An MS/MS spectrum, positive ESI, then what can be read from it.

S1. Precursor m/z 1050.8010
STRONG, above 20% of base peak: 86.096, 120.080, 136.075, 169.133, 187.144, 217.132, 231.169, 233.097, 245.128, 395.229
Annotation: By mass alone: 86.096 C5H12N+. Eluted at 336 s.

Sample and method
Source given for the study: food metagenome
MS platform: maXis
Preparation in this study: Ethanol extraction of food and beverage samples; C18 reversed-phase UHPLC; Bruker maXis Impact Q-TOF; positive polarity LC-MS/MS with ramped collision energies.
Material: food and beverage
Method: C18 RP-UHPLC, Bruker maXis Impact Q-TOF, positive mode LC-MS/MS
Extract: ethanol
Project: Global Foodomics dataset 3500
